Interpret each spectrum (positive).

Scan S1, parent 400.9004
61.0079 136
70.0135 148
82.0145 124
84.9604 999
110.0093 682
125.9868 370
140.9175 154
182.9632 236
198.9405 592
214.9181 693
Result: Reads as inorganic or metal-containing ion. (p = 0.65).

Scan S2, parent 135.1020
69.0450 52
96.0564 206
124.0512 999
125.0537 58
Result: Composition C6H15O3+; not identified further. Some main peaks are unassigned, so the spectrum may be mixed.

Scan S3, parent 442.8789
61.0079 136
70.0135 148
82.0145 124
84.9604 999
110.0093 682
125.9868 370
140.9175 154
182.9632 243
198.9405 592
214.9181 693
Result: Reads as inorganic or metal-containing ion. (p = 0.65).

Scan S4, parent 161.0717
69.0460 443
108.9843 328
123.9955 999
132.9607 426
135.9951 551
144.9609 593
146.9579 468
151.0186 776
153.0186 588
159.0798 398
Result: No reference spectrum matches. Formula: undetermined.

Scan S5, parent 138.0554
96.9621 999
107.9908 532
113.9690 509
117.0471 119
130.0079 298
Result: Composition C7H8NO2+; not identified further. Some main peaks are unassigned, so the spectrum may be mixed.

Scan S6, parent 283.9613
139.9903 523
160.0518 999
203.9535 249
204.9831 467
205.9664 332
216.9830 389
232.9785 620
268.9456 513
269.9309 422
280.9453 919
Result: Reads as inorganic or metal-containing ion. (p = 0.65).

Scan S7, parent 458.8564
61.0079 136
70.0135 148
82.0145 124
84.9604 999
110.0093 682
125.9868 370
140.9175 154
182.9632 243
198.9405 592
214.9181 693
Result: Reads as inorganic or metal-containing ion. (p = 0.65).

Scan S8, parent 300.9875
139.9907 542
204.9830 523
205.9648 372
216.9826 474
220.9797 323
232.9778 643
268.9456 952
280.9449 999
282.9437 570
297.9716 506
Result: Reads as inorganic or metal-containing ion. (p = 0.65).

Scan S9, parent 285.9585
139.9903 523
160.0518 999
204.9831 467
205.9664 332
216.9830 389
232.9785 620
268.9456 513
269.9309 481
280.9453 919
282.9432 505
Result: Reads as inorganic or metal-containing ion. (p = 0.65).

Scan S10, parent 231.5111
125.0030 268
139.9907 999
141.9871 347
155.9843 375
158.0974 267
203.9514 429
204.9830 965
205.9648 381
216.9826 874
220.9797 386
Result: Reads as inorganic or metal-containing ion. (p = 0.65).

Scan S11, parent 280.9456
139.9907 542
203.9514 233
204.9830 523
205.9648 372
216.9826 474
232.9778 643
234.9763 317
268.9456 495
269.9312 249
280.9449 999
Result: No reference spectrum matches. Candidate ion formulas, none certain: C7H6ClN2O4S2+ (score 0.09, explains 55%).

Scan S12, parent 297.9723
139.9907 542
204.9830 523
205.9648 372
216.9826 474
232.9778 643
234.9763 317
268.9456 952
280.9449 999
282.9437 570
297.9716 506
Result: Likely Hydrochlorothiazide, NS(=O)(=O)c1cc2c(cc1Cl)NCNS2(=O)=O (C7H8ClN3O4S2, [M+H]+). (p = 0.78).
Fragment ions: 139.9907 C6H3ClNO+ (loss of CH6N2O3S2); 204.9830 C6H6ClN2O2S+ (loss of CH3NO2S); 232.9778 C7H6ClN2O3S+ (loss of H3NOS); 268.9456 C6H6ClN2O4S2+ (loss of CH3N); 280.9449 C7H6ClN2O4S2+ (loss of NH3); 297.9716 C7H9ClN3O4S2+ precursor
Structure candidates for C7H8ClN3O4S2 [M+H]+, most likely first: Hydrochlorothiazide, NS(=O)(=O)c1cc2c(cc1Cl)NCNS2(=O)=O (0.78); NS(=O)(=O)c1cc(Cl)c2c(c1)S(=O)(=O)NCN2 (0.04); NS(=O)(=O)c1cc(Cl)cc2c1NCNS2(=O)=O (0.03); none of these (0.15)

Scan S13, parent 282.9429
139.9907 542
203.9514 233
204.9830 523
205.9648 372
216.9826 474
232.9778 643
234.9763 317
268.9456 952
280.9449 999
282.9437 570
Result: Reads as inorganic or metal-containing ion. (p = 0.65).

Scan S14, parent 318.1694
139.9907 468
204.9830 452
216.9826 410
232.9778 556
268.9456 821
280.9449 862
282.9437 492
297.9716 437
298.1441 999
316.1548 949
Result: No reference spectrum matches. Formula: undetermined.

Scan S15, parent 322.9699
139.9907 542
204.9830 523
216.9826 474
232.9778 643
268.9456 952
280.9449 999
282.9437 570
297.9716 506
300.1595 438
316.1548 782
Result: Reads as inorganic or metal-containing ion. (p = 0.65).

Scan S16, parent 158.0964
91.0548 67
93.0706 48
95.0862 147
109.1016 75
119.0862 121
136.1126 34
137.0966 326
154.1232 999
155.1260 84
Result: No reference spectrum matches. Formula: undetermined. By mass alone: 119.0862 C9H11+, 109.1016 C8H13+, 95.0862 C7H11+, 91.0548 C7H7+.

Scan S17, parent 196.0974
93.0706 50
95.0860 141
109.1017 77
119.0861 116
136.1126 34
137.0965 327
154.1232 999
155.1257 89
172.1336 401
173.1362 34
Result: Composition C10H14NO3+; not identified further. Some main peaks are unassigned, so the spectrum may be mixed.

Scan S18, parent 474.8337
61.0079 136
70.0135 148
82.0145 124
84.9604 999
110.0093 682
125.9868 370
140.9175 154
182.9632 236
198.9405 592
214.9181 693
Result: Reads as inorganic or metal-containing ion. (p = 0.65).

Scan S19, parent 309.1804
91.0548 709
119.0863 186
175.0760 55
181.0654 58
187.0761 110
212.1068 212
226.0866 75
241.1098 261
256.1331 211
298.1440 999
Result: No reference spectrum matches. Formula: undetermined. By mass alone: 119.0863 C9H11+, 91.0548 C7H7+. Often a marker: 91.0548 (benzyl or tropylium); isomers are possible.

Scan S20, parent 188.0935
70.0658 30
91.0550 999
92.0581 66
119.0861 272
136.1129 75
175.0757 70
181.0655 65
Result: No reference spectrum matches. Formula: undetermined. By mass alone: 119.0861 C9H11+.

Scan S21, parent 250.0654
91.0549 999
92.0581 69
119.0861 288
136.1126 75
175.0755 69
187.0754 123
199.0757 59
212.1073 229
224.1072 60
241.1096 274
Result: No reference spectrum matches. Candidate ion formulas, none certain: C11H12N3O2S+ (score 0.57, explains 53%). The first would be C11H11N3O2S as [M+H]+. Under C11H12N3O2S+: main product ions: 119.0861 C9H11+, 91.0549 C7H7+.

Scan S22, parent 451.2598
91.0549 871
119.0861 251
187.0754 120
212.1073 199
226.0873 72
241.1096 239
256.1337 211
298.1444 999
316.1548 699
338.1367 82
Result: Likely formula C27H34N2O4 ([M+H]+, ion C27H35N2O4+). (p = 0.77).
Fragment ions: 91.0549 C7H7+; 119.0861 C9H11+; 187.0754 C12H11O2+; 212.1073 C14H14NO+; 226.0873 C14H12NO2+; 241.1096 C15H15NO2+•; 256.1337 C16H18NO2+ (loss of C11H17NO2); 298.1444 C18H20NO3+ (loss of C9H15NO); 316.1548 C18H22NO4+ (loss of C9H13N)

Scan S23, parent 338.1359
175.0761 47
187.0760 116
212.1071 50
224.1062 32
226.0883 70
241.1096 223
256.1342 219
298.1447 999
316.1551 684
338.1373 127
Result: Tentatively oxycodone, COc1ccc2c3c1OC1C(=O)CCC4(O)C(C2)N(C)CCC314 or a related isomer (C18H21NO4, [M+Na]+). (p = 0.60).
Fragment ions: 175.0761 C11H11O2+ (loss of C7H10NNaO2); 187.0760 C12H11O2+ (loss of C6H10NNaO2); 212.1071 C14H14NO+ (loss of C4H7NaO3); 226.0883 C14H12NO2+ (loss of C4H9NaO2); 256.1342 C16H18NO2+ (loss of C2H3NaO2); 298.1447 C18H20NO3+ (loss of HNaO); 338.1373 C18H21NNaO4+ precursor
Structure candidates for C18H21NO4 [M+Na]+, most likely first: oxycodone, COc1ccc2c3c1OC1C(=O)CCC4(O)C(C2)N(C)CCC314 (0.47); none of these (0.53)

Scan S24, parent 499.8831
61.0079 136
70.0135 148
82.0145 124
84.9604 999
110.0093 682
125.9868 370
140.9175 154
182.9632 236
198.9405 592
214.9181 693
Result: Reads as inorganic or metal-containing ion. (p = 0.65).

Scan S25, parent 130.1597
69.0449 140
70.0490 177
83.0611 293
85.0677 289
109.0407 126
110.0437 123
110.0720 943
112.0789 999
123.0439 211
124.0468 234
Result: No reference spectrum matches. Formula: undetermined.

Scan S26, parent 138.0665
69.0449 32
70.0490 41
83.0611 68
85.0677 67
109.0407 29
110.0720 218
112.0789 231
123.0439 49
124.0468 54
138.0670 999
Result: Likely formula C6H7N3O ([M+H]+, ion C6H8N3O+).

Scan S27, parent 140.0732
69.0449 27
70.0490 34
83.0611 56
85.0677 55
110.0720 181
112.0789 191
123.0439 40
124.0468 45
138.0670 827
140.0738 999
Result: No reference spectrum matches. Formula: undetermined. Losses from the precursor: CO to 112.0789.

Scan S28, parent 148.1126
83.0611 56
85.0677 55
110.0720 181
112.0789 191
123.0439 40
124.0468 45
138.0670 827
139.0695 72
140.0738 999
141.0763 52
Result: Tentative composition C10H14N+. Some main peaks are unassigned, so the spectrum may be mixed.

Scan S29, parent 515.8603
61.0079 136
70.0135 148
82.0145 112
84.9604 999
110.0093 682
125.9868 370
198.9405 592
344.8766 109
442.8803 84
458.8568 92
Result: Reads as inorganic or metal-containing ion. (p = 0.65).

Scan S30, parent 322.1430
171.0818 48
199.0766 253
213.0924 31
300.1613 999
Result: Tentative composition C18H21NNaO3+. Some main peaks are unassigned, so the spectrum may be mixed.

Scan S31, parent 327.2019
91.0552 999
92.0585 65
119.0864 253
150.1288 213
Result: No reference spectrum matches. Formula: undetermined. By mass alone: 150.1288 C10H16N+, 119.0864 C9H11+, 91.0552 C7H7+. Often a marker: 91.0552 (benzyl or tropylium); isomers are possible.

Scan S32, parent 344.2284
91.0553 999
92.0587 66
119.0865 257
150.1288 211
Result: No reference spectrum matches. Formula: undetermined. By mass alone: 150.1288 C10H16N+, 119.0865 C9H11+, 91.0553 C7H7+. Often a marker: 91.0553 (benzyl or tropylium); isomers are possible.

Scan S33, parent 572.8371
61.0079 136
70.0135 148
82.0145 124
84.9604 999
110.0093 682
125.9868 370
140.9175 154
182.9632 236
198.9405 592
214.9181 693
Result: Reads as inorganic or metal-containing ion. (p = 0.65).

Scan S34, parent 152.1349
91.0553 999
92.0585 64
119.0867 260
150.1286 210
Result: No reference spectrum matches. Formula: undetermined.
